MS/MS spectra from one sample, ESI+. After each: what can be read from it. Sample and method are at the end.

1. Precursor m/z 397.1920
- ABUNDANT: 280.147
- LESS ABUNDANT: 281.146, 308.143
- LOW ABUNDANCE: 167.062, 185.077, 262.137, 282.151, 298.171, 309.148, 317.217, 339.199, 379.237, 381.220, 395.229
Tentatively CC(C)CC(NC(=O)c1cc2c(cn1)[nH]c1ccccc12)C(=O)NC(C)C(=O)O or a related isomer (C21H24N4O4, [M+H]+). It comes off at 18.1 min.
Ranked candidates for C21H24N4O4 [M+H]+: CC(C)CC(NC(=O)c1cc2c(cn1)[nH]c1ccccc12)C(=O)NC(C)C(=O)O 0.18; CCC(C)C(NC(=O)c1cc2c(cn1)[nH]c1ccccc12)C(=O)NC(C)C(=O)O 0.11; not listed 0.71
Peak formulas, by exact mass: 280.147 C17H18N3O+ (loss of C4H7NO3); 308.143 C18H18N3O2+ (loss of C3H7NO2)

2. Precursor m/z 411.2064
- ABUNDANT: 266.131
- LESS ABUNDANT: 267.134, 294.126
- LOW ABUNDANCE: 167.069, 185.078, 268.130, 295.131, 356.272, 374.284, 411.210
[M+H]+ of C22H26N4O4; probably CC(C)C(NC(=O)C(NC(=O)c1cc2c(cn1)[nH]c1ccccc12)C(C)C)C(=O)O or a near isomer. Likely class: Carboxylic acids and derivatives. It comes off at 18.8 min.
Ranked candidates for C22H26N4O4 [M+H]+: CC(C)C(NC(=O)C(NC(=O)c1cc2c(cn1)[nH]c1ccccc12)C(C)C)C(=O)O 0.74; not listed 0.26
Peak formulas, by exact mass: 266.131 C16H16N3O+ (loss of C6H11NO3); 294.126 C17H16N3O2+ (loss of C5H11NO2)

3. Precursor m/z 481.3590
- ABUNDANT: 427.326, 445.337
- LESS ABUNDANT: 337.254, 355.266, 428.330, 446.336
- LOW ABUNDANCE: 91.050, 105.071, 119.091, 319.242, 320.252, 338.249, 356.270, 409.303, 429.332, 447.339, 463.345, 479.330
Likely formula C28H48O6 ([M+H]+, ion C28H49O6+). It comes off at 19.0 min.

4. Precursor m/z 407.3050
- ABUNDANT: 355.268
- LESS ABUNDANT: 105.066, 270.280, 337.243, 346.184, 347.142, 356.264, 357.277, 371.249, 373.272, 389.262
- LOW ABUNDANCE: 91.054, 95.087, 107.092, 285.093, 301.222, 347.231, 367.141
Small ions: 95.087 C7H11+. No formula scored well. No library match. It comes off at 19.3 min.

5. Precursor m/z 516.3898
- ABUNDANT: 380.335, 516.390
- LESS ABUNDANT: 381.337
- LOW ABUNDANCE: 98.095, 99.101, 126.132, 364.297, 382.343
Best ion formula, uncertain: C35H50NO2+. Likely class: Steroids and steroid derivatives. It comes off at 19.5 min.
Ranked candidates for C35H49NO2 [M+H]+: CC1CCC2C(C)C3C(CC4C5CC=C6CC(OC(=O)Cc7ccccc7)CCC6(C)C5CCC43C)N2C1 (in silico) 0.08; CC1CCC2C(C)C3CCC4C(CC5C4CC=C4CC(OC(=O)Cc6ccccc6)CCC45C)C3CN2C1 (in silico) 0.06; not listed 0.86
Peak formulas, by exact mass: 98.095 C6H12N+; 380.335 C27H42N+ (loss of C8H8O2); 382.343 C27H44N+ (loss of C8H6O2); 516.390 C35H50NO2+ (precursor)

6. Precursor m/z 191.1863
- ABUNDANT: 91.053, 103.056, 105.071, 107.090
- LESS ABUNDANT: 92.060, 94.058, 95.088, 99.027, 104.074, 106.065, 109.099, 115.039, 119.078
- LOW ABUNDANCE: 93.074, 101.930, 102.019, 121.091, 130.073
No formula scored well. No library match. It comes off at 19.8 min.

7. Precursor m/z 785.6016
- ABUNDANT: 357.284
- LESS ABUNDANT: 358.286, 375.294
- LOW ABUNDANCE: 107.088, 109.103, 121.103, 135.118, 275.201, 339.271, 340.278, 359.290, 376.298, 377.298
Best ion formula, uncertain: C48H81O8+. This scan alone may not settle the call. Much of the strong signal is not assigned to this ion. It comes off at 19.9 min.

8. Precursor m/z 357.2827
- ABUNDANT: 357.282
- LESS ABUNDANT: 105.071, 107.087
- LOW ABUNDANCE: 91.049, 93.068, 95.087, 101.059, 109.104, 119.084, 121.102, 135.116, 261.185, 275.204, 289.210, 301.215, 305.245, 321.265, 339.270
Best ion formula, uncertain: C24H37O2+. It comes off at 19.9 min.
Peak formulas, by exact mass: 93.068 C7H9+; 95.087 C7H11+; 101.059 C5H9O2+; 105.071 C8H9+; 107.087 C8H11+; 119.084 C9H11+; 121.102 C9H13+; 135.116 C10H15+; 261.185 C17H25O2+ (loss of C7H12); 275.204 C18H27O2+ (loss of C6H10); 301.215 C20H29O2+ (loss of C4H8); 305.245 C20H33O2+ (loss of C4H4); 339.270 C24H35O+ (loss of H2O); 357.282 C24H37O2+ (precursor)

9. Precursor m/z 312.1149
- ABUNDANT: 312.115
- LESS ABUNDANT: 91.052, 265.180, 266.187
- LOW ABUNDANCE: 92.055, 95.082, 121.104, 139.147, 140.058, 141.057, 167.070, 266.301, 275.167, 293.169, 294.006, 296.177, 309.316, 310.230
No formula scored well. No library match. It comes off at 20.1 min.

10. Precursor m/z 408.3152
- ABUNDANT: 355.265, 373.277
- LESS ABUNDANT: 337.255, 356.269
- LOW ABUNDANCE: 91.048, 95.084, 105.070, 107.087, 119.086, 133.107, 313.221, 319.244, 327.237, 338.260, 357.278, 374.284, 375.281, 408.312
Likely formula C24H38O4 ([M+NH4]+, ion C24H42NO4+). Likely class: Steroids and steroid derivatives. It comes off at 20.6 min.
Ranked candidates for C24H38O4 [M+NH4]+: 3a,7k-chenodeoxy-cholic-acid, CC(CCC(=O)O)C1CCC2C3C(=O)CC4CC(O)CCC4(C)C3CCC12C 0.30; 12alpha-hydroxy-3-oxo-5beta-cholan-24-oate, CC(CCC(=O)O)C1CCC2C3CCC4CC(=O)CCC4(C)C3CC(O)C12C 0.17; CC(CCC(=O)O)C1CCC2C3CC(=O)C4CC(O)CCC4(C)C3CCC12C 0.05; not listed 0.48
Peak formulas, by exact mass: 105.070 C8H9+; 107.087 C8H11+; 337.255 C24H33O+ (loss of H9NO3); 355.265 C24H35O2+ (loss of 2 H2O + NH3); 373.277 C24H37O3+ (loss of H2O + NH3); 408.312 C24H42NO4+ (precursor)

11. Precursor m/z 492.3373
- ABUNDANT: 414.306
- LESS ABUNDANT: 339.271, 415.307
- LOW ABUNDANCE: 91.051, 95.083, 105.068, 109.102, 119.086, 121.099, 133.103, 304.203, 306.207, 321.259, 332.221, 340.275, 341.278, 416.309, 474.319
Composition C28H46NO6+; not identified further. Much of the strong signal is not assigned to this ion. It comes off at 20.8 min.

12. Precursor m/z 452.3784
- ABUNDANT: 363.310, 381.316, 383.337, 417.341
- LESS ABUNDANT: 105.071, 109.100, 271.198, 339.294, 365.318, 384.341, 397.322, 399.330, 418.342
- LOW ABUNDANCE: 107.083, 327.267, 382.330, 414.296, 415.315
Best ion formula, uncertain: C27H50NO4+. This scan alone may not settle the call. It comes off at 21.0 min.
Peak formulas, by exact mass: 105.071 C8H9+; 109.100 C8H13+; 381.316 C27H41O+ (loss of H9NO3); 382.330 C23H44NO3+ (loss of C4H6O); 399.330 C27H43O2+ (loss of 2 H2O + NH3); 417.341 C27H45O3+ (loss of H2O + NH3)

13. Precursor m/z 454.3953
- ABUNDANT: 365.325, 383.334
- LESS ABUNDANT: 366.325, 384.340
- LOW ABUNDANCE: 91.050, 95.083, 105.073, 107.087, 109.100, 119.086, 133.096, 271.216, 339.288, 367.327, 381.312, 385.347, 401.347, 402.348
Tentatively 5beta-cholestane-3alpha,7alpha,12alpha,26-tetrol, CC(CO)CCCC(C)C1CCC2C3C(O)CC4CC(O)CCC4(C)C3CC(O)C12C or a related isomer (C27H48O4, [M+NH4]+). It comes off at 21.1 min.
Ranked candidates for C27H48O4 [M+NH4]+: Cholestane-3,7,12,25-tetrol, CC(CCCC(C)(C)O)C1CCC2C3C(O)CC4CC(O)CCC4(C)C3CC(O)C12C 0.08; 5beta-Cholestane-3alpha,7alpha,12alpha,23-tetrol, CC(C)CC(O)CC(C)C1CCC2C3C(O)CC4CC(O)CCC4(C)C3CC(O)C12C 0.05; 5beta-cholestane-3alpha,7alpha,12alpha,24-tetrol, CC(C)C(O)CCC(C)C1CCC2C3C(O)CC4CC(O)CCC4(C)C3CC(O)C12C 0.04; 5beta-cholestane-3alpha,7alpha,12alpha,26-tetrol, CC(CO)CCCC(C)C1CCC2C3C(O)CC4CC(O)CCC4(C)C3CC(O)C12C 0.03; not listed 0.80
Peak formulas, by exact mass: 107.087 C8H11+; 365.325 C27H41+ (loss of H11NO4); 383.334 C27H43O+ (loss of H9NO3)

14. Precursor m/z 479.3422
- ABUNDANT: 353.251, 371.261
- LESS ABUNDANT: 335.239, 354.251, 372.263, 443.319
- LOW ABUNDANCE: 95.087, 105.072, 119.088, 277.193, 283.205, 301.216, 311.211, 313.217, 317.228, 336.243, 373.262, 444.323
Composition C28H47O6+; not identified further. This scan alone may not settle the call. Much of the strong signal is not assigned to this ion. It comes off at 21.9 min.

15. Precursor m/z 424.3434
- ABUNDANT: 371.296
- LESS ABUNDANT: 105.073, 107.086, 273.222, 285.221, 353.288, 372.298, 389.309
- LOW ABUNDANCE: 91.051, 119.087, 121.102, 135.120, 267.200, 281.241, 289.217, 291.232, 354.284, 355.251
Best ion formula, uncertain: C25H46NO4+. It comes off at 22.3 min.
Peak formulas, by exact mass: 107.086 C8H11+; 119.087 C9H11+; 121.102 C9H13+; 291.232 C19H31O2+ (loss of C6H15NO2); 353.288 C25H37O+ (loss of H9NO3); 354.284 C24H36NO+ (loss of CH10O3); 371.296 C25H39O2+ (loss of 2 H2O + NH3); 389.309 C25H41O3+ (loss of H2O + NH3)

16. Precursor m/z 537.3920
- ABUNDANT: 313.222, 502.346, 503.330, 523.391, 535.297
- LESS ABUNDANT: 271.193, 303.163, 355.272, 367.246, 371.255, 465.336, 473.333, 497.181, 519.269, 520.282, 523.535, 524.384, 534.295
No formula scored well. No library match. It comes off at 22.4 min.

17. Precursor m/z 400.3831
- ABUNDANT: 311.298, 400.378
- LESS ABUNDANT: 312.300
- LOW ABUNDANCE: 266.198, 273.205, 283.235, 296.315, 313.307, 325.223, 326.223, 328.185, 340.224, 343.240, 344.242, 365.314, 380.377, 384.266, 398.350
Candidate ion formulas, none certain: C24H50NO3+, score 0.31. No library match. It comes off at 23.0 min.

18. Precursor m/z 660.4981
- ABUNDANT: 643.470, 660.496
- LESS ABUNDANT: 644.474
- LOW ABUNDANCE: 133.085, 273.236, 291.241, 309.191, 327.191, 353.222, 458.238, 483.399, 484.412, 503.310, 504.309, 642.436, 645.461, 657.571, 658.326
Tentatively CCCCCCCCCCOCCOCCOCCOCCOCCOCCOCCOCCOCCOCCOCCO or a related isomer (C32H66O12, [M+NH4]+). Likely class: Organooxygen compounds. It comes off at 23.2 min.
Ranked candidates for C32H66O12 [M+NH4]+: CCCCCCCCCCOCCOCCOCCOCCOCCOCCOCCOCCOCCOCCOCCO 0.54; not listed 0.46
Peak formulas, by exact mass: 133.085 C6H13O3+; 309.191 C14H29O7+; 503.310 C22H47O12+ (loss of C10H23N); 643.470 C32H67O12+ (loss of NH3); 660.496 C32H70NO12+ (precursor)

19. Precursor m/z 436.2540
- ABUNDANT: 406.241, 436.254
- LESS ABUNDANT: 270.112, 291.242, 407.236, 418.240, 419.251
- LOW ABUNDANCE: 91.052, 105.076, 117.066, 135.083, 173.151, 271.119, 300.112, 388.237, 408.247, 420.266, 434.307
Mass differences fit H2O to 418.240, CH2O to 406.241. No formula scored well. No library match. It comes off at 23.2 min.

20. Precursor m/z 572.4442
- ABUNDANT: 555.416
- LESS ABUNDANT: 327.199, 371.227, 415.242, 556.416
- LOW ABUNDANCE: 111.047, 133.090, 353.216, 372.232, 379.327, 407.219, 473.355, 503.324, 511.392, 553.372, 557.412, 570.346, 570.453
Likely formula C28H58O10 ([M+NH4]+, ion C28H62NO10+). Likely class: Organooxygen compounds. This scan alone may not settle the call. It comes off at 23.4 min.
Ranked candidates for C28H58O10 [M+NH4]+: CCCCCCCCCCOCCOCCOCCOCCOCCOCCOCCOCCOCCO 0.40; CC(C)CCCCCCCOCCOCCOCCOCCOCCOCCOCCOCCOCCO 0.03; not listed 0.57
Peak formulas, by exact mass: 327.199 C14H31O8+; 371.227 C16H35O9+; 555.416 C28H59O10+ (loss of NH3)

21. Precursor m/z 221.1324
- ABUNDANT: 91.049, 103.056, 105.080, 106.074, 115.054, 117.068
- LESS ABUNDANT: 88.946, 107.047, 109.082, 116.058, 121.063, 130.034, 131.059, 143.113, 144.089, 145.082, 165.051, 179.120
Mass differences fit C2H2O to 179.120. Candidate ion formulas, none certain: C9H21N2O2S+, score 0.16. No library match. It comes off at 23.5 min.

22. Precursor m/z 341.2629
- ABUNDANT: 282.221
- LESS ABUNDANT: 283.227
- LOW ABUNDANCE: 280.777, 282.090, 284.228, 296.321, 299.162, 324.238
Candidate ion formulas, none certain: C22H33N2O+, score 0.52. If right, neutral C22H32N2O, [M+H]+. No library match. It comes off at 23.6 min.

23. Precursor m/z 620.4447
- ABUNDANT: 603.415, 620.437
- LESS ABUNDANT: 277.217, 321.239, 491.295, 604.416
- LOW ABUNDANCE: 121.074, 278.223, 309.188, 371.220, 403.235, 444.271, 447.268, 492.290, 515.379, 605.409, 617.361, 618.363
Likely formula C32H58O10 ([M+NH4]+, ion C32H62NO10+). This scan alone may not settle the call. It comes off at 23.7 min.
Ranked candidates for C32H58O10 [M+NH4]+: Igepal CA, CC(C)(C)CC(C)(C)c1ccc(OCCOCCOCCOCCOCCOCCOCCOCCOCCO)cc1 0.37; not listed 0.63
Peak formulas, by exact mass: 277.217 C18H29O2+; 321.239 C20H33O3+; 403.235 C20H35O8+; 603.415 C32H59O10+ (loss of NH3); 620.437 C32H62NO10+ (precursor)

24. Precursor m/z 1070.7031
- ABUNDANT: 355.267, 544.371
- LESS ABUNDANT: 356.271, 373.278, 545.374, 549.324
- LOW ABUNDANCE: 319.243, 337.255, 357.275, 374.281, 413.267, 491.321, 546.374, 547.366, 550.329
Best ion formula, uncertain: C64H96NO12+. This ion alone may not settle the call. Much of the strong signal is not assigned to this ion. It comes off at 23.8 min.

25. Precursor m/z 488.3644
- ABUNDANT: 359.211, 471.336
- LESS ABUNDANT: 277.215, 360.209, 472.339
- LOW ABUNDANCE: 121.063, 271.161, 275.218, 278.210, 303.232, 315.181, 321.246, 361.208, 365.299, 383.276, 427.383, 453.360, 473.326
Composition C26H50NO7+; not identified further. This scan alone may not settle the call. Much of the strong signal is not assigned to this ion. It comes off at 23.9 min.

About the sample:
Source: Micromonospora craterilacus
MS platform: micrOTOF-Q II
Preparation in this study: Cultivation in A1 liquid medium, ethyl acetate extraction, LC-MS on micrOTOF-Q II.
Run details: medium: A1 liquid medium; material: culture extract; extract: ethyl acetate
Study: Dataset Creation from GNPS Molcular Networking - LOTE03
Repository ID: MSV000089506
